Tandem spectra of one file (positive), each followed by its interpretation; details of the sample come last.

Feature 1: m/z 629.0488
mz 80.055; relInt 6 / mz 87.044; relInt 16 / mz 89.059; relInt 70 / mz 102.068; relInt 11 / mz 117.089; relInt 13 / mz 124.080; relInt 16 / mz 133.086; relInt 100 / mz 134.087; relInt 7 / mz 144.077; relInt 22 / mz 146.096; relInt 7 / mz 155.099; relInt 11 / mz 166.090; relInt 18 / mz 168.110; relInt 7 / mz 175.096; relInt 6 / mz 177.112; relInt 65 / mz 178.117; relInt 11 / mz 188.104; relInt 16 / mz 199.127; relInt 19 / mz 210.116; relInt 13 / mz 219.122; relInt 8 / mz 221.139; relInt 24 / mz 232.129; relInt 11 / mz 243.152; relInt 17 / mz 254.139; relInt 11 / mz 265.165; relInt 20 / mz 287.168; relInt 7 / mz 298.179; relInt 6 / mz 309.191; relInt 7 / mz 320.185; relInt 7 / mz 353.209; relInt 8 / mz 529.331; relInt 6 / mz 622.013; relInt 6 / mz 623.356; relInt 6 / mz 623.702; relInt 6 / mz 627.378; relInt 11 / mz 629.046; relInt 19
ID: By mass alone: 146.096 C10H12N+, 89.059 C4H9O2+, 87.044 C4H7O2+. Often a marker: 89.059 (polyethylene glycol unit); isomers are possible. No confident formula. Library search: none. RT 247 s.

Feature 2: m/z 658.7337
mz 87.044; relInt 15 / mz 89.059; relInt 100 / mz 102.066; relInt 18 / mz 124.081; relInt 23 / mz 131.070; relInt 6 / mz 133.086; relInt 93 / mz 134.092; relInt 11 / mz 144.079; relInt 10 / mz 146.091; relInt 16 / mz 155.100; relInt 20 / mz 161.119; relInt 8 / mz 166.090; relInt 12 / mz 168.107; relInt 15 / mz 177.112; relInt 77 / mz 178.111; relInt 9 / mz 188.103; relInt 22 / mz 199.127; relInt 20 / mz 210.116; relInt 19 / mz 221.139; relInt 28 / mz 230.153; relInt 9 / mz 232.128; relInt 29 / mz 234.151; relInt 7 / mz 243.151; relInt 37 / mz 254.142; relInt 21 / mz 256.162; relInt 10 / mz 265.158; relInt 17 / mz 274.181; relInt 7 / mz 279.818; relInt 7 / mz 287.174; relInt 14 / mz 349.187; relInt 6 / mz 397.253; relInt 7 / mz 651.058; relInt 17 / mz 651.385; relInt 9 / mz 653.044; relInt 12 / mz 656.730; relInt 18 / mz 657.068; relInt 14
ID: By mass alone: 146.091 C5H12N3O2+, 89.059 C4H9O2+, 87.044 C4H7O2+. Often a marker: 89.059 (polyethylene glycol unit); isomers are possible. No confident formula. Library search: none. RT 249 s.

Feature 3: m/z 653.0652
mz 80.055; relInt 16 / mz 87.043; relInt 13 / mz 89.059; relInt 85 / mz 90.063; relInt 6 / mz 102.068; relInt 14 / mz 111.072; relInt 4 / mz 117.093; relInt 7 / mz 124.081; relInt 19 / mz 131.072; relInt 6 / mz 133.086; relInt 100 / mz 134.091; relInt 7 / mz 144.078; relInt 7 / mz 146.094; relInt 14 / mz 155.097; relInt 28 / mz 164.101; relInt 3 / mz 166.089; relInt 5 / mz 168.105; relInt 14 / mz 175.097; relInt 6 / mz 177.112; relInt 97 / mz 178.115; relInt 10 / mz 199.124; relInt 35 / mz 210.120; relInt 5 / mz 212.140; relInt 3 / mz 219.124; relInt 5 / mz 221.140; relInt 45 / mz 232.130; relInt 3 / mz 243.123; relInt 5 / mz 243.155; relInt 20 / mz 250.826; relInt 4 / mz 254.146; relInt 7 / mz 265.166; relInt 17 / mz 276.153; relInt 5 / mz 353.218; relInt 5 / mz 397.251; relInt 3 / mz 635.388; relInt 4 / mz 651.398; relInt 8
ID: By mass alone: 89.059 C4H9O2+, 87.043 C4H7O2+. Often a marker: 89.059 (polyethylene glycol unit); isomers are possible. No confident formula. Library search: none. RT 250 s.

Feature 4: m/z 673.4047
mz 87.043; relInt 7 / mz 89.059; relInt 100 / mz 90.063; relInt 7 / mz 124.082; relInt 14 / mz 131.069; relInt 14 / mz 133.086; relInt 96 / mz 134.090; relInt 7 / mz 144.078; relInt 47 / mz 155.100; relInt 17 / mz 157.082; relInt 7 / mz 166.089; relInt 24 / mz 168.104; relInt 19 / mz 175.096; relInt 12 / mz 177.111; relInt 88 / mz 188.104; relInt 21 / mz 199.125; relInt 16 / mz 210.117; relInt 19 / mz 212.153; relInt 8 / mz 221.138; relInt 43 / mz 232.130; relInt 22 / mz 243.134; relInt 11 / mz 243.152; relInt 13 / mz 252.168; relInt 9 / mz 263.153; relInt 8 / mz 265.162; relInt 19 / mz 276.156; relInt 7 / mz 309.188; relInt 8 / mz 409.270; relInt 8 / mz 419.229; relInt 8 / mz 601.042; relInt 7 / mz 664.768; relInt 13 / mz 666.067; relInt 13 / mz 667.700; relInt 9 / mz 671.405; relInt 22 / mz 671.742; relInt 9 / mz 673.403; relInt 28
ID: C31H61O15+; most likely C31H60O15 as [M+H]+. No structure assigned. This scan alone may not settle the call. RT 250 s.
Ranked candidates for C31H60O15 [M+H]+: O=C(O)CCCCCCCC(=O)OCCOCCOCCOCCOCCOCCOCCOCCOCCOCCOCCO (in silico) (16%); something else (84%)
Annotated peaks: m/z 89.059 C4H9O2+; m/z 175.096 C8H15O4+; m/z 309.188 C14H29O7+; m/z 673.403 C31H61O15+ (precursor)

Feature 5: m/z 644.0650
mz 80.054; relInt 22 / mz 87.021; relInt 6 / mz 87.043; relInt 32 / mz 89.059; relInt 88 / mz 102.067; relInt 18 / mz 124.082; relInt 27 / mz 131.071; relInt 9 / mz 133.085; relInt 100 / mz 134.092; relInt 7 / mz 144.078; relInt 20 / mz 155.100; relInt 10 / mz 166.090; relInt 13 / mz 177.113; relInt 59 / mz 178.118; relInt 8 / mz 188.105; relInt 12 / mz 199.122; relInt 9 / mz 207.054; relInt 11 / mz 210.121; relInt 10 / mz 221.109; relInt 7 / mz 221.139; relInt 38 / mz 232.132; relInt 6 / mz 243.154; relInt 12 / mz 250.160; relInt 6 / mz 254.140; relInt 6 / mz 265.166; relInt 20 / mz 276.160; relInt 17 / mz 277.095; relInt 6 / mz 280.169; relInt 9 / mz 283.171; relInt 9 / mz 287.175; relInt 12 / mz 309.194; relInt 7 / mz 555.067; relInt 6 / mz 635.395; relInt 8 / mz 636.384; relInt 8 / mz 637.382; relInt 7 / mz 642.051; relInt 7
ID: By mass alone: 131.071 C6H11O3+, 89.059 C4H9O2+, 87.043 C4H7O2+. Often a marker: 89.059 (polyethylene glycol unit); isomers are possible. No confident formula. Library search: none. RT 249 s.

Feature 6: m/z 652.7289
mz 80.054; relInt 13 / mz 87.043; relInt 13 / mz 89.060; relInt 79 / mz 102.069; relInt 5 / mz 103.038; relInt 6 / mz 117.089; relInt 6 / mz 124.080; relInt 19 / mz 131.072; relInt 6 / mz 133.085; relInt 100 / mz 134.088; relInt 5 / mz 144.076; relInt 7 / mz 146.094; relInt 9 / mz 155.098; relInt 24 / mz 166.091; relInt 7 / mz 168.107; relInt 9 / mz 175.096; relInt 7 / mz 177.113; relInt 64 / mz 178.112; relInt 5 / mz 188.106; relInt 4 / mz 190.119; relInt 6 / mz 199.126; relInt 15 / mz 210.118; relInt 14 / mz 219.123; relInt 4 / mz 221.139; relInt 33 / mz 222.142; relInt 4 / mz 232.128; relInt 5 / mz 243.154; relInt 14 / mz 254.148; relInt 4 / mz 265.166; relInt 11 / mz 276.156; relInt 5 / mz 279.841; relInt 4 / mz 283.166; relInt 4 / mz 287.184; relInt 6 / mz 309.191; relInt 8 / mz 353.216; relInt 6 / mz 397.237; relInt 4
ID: By mass alone: 103.038 C4H7O3+, 89.060 C4H9O2+, 87.043 C4H7O2+. Often a marker: 89.060 (polyethylene glycol unit); isomers are possible. No confident formula. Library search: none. RT 249 s.

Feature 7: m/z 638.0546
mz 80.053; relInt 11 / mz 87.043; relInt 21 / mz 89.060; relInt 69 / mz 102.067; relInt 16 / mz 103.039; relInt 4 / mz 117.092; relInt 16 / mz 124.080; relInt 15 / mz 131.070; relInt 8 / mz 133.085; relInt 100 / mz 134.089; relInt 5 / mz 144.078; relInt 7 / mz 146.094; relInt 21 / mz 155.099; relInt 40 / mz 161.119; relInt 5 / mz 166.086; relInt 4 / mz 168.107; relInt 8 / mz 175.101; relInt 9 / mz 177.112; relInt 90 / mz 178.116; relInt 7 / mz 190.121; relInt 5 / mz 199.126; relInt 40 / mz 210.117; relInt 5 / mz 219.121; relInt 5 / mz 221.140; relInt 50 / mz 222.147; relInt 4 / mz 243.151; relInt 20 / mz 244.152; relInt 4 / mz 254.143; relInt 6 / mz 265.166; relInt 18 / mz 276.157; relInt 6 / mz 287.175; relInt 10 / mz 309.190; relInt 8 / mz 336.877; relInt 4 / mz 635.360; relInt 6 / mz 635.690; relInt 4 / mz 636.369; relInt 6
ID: By mass alone: 117.092 C6H13O2+, 89.060 C4H9O2+, 87.043 C4H7O2+. Often a marker: 89.060 (polyethylene glycol unit); isomers are possible. No confident formula. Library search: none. RT 249 s.

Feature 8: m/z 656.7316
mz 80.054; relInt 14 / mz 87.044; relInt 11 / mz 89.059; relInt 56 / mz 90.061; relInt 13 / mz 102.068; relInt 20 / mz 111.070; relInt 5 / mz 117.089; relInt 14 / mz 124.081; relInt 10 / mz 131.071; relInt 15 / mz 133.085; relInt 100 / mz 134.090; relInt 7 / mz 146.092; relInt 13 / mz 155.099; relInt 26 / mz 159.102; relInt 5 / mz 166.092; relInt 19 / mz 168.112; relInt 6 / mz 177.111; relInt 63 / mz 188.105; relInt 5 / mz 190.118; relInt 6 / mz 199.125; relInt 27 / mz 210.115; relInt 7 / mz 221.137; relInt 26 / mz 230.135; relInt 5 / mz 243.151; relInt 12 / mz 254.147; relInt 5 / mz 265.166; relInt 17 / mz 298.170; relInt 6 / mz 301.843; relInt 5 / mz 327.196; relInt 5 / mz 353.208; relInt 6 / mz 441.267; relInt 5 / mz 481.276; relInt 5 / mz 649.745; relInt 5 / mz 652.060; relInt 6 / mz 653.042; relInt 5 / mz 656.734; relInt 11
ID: By mass alone: 159.102 C8H15O3+, 146.092 C5H12N3O2+, 131.071 C6H11O3+, 89.059 C4H9O2+, 87.044 C4H7O2+. Often a marker: 89.059 (polyethylene glycol unit); isomers are possible. No confident formula. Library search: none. RT 249 s.

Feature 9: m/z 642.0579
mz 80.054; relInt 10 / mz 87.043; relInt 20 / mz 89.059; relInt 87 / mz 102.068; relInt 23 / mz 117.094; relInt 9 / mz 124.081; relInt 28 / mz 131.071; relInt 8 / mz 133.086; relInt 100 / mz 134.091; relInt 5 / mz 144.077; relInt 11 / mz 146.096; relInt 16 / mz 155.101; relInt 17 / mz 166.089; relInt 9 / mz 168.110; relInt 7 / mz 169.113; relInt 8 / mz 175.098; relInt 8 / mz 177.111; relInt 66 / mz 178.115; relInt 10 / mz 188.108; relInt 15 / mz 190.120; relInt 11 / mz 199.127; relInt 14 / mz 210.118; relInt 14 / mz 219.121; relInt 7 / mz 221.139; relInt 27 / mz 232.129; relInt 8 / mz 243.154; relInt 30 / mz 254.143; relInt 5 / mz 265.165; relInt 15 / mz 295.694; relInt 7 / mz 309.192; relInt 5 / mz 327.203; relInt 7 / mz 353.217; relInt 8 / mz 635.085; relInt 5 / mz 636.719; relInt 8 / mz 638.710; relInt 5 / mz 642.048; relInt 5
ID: By mass alone: 146.096 C10H12N+, 131.071 C6H11O3+, 89.059 C4H9O2+, 87.043 C4H7O2+. Often a marker: 89.059 (polyethylene glycol unit); isomers are possible. No confident formula. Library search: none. RT 248 s.

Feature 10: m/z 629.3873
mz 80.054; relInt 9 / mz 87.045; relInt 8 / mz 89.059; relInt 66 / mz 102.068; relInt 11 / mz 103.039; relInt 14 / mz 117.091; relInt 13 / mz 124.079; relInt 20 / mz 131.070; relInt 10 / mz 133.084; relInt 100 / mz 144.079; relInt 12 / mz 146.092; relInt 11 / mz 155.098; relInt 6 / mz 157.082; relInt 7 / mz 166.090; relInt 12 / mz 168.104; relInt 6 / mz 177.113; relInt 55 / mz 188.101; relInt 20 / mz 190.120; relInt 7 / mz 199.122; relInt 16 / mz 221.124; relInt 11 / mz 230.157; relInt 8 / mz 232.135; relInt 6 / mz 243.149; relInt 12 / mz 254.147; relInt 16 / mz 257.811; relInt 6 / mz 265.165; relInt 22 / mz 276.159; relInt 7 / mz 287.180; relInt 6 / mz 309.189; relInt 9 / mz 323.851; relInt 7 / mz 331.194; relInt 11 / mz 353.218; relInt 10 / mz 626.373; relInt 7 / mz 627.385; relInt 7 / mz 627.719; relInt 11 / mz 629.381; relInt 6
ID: By mass alone: 103.039 C4H7O3+, 89.059 C4H9O2+. Often a marker: 89.059 (polyethylene glycol unit); isomers are possible. No confident formula. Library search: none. RT 248 s.

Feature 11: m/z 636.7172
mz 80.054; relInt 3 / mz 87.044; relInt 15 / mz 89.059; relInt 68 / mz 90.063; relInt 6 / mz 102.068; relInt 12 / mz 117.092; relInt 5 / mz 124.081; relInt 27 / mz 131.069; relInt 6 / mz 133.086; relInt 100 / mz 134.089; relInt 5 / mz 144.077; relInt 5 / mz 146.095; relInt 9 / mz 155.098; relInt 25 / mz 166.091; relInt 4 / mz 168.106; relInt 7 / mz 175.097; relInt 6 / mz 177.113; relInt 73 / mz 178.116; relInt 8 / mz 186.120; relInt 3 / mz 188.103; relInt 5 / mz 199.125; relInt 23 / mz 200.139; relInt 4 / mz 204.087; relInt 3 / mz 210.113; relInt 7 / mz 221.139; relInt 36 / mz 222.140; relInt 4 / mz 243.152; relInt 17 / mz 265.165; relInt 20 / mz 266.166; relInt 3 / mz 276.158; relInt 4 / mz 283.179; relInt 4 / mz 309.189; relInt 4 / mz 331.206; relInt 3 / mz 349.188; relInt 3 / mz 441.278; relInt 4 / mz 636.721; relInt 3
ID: By mass alone: 89.059 C4H9O2+, 87.044 C4H7O2+. Often a marker: 89.059 (polyethylene glycol unit); isomers are possible. No confident formula. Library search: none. RT 248 s.

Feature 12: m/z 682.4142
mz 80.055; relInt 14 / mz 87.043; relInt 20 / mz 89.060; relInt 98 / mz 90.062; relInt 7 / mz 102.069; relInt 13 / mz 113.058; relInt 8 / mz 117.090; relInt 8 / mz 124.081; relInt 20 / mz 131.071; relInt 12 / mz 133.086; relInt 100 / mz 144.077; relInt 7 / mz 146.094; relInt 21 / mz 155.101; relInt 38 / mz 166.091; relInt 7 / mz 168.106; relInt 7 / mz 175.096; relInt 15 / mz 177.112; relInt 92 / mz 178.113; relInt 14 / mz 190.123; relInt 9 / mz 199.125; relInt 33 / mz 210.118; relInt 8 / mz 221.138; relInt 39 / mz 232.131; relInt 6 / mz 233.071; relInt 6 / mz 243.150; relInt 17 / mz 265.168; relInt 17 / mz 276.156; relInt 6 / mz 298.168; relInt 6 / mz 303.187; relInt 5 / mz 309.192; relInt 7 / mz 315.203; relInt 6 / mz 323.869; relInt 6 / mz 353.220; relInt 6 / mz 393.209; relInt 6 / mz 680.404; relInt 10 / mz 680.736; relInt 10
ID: By mass alone: 89.060 C4H9O2+, 87.043 C4H7O2+. Often a marker: 89.060 (polyethylene glycol unit); isomers are possible. No confident formula. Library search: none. RT 251 s.

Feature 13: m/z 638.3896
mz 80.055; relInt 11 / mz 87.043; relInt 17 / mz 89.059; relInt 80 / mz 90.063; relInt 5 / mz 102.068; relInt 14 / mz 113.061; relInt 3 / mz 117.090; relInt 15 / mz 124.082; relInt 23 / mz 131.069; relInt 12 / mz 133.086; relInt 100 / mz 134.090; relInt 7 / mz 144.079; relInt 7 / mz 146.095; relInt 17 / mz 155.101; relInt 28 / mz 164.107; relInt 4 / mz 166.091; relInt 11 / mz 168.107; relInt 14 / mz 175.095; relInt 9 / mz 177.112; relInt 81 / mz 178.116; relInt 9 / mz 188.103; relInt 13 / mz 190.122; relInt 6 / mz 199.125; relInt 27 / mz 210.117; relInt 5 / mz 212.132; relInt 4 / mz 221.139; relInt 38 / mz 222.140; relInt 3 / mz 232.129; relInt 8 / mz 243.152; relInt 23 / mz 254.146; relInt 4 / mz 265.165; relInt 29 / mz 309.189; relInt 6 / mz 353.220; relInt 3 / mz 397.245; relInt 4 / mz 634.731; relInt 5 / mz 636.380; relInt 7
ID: By mass alone: 89.059 C4H9O2+, 87.043 C4H7O2+. Often a marker: 89.059 (polyethylene glycol unit); isomers are possible. No confident formula. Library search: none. RT 248 s.

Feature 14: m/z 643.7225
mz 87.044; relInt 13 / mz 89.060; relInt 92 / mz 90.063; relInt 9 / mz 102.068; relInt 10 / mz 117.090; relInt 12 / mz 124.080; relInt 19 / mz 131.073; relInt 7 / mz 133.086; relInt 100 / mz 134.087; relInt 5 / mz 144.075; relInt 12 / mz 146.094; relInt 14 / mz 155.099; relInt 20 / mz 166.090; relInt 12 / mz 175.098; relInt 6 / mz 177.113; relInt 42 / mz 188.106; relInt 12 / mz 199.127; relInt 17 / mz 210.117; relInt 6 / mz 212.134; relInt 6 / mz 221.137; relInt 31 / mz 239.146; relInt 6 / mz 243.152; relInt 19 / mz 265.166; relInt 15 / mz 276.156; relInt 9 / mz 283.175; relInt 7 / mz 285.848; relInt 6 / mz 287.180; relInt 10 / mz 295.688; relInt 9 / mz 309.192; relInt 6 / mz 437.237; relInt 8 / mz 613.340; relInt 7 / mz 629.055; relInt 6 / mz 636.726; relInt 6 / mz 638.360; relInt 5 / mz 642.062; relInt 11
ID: By mass alone: 89.060 C4H9O2+, 87.044 C4H7O2+. Often a marker: 89.060 (polyethylene glycol unit); isomers are possible. No confident formula. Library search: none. RT 248 s.

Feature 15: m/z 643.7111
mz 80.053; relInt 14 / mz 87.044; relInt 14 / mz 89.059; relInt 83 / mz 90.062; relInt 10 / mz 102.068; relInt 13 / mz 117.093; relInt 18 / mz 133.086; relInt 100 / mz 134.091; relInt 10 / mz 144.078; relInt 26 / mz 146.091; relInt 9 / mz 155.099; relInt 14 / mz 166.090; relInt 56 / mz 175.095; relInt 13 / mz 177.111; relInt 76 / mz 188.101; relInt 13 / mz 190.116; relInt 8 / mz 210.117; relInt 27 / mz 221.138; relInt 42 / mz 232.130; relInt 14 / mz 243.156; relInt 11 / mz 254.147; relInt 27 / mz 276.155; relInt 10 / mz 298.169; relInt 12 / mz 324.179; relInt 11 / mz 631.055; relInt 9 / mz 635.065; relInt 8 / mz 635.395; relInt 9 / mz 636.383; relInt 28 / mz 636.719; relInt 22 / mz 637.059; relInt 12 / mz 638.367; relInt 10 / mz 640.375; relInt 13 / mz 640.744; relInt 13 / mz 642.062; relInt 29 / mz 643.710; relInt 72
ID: By mass alone: 89.059 C4H9O2+, 87.044 C4H7O2+. Often a marker: 89.059 (polyethylene glycol unit); isomers are possible. No confident formula. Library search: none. RT 247 s.

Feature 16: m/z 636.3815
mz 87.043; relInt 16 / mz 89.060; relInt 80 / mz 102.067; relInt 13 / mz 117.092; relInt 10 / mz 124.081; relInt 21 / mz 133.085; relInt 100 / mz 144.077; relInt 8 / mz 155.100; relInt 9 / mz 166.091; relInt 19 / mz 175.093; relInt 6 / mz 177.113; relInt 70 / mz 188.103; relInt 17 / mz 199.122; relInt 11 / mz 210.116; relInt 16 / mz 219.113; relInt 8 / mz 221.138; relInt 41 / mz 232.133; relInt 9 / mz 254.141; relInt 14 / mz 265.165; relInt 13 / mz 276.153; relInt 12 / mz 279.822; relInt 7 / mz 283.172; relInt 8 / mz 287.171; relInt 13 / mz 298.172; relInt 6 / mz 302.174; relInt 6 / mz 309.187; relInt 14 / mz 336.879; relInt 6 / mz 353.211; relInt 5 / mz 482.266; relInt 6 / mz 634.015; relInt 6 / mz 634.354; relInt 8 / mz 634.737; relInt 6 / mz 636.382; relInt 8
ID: By mass alone: 89.060 C4H9O2+, 87.043 C4H7O2+. Often a marker: 89.060 (polyethylene glycol unit); isomers are possible. No confident formula. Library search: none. RT 247 s.

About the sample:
Source: Homo sapiens
MS platform: maXis impact HD
Study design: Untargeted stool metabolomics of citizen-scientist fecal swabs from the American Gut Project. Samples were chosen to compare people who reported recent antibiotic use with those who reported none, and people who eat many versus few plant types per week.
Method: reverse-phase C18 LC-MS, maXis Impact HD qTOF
Extract: 90% ethanol-water
Material: stool (fecal swab)
Study: American Gut Phase 1 - Metabolomics
